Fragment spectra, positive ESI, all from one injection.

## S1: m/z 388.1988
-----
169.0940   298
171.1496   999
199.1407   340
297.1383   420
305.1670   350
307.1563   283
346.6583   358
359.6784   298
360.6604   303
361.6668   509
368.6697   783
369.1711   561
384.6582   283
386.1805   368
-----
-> Fragments with one fitting formula: 171.1496 C9H19N2O+. No confident formula. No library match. RT = 4.3 min

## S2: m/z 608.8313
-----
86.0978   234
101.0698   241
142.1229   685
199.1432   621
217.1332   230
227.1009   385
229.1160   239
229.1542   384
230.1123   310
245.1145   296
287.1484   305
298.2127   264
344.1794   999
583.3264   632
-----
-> Fragments with one fitting formula: 142.1229 C8H16NO+, 101.0698 C4H9N2O+. No confident formula. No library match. RT = 4.5 min

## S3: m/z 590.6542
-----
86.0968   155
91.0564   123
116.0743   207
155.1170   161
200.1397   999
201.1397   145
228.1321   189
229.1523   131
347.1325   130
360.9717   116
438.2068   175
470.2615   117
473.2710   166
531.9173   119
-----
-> Fragments with one fitting formula: 86.0968 C5H12N+. Possible markers: 86.0968 (leucine or isoleucine immonium). No confident formula. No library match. RT = 4.8 min

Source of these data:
Source given for the study: Homo sapiens
Instrument: maXis
Preparation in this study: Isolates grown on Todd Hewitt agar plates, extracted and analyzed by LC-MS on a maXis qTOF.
Material: clinical isolate from cystic fibrosis patient
Medium: Todd Hewitt agar
Study: CF Strains Todd Hewitt Agar
Accession: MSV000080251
